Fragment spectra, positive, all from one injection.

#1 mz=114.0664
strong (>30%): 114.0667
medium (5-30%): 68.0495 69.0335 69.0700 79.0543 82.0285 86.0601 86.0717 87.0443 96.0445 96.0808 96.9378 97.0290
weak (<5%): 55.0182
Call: The ion is C4H8N3O+. The spectrum may be mixed. It comes off at 0.3 min. Collision energy 32.

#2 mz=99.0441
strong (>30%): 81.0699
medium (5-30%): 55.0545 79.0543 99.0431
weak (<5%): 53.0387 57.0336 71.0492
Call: Likely formula C5H6O2 ([M+H]+, ion C5H7O2+). Some main peaks are unassigned, so the spectrum may be mixed. The spectrum may be mixed. It comes off at 0.3 min. Collision energy 32.

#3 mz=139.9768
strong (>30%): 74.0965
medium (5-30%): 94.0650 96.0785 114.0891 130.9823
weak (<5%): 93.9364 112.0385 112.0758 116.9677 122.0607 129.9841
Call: No annotation. The spectrum may be mixed. It comes off at 0.3 min. Collision energy 32.

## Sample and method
Source: Homo sapiens
Acquired on: Thermo Q Exactive HF-X Orbitrap
Study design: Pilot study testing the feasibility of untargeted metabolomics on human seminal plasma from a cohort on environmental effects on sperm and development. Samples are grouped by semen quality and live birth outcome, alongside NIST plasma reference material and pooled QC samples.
Material: seminal plasma
Birth outcome: Not-live birth
Clinical group: normal semen quality
Sample metadata: seminal quality: NSQ; chromatography: Reversed phase; Acquity UPLC HSS T3 C18 (100 x 2.1mm, 1.8um)
Dataset: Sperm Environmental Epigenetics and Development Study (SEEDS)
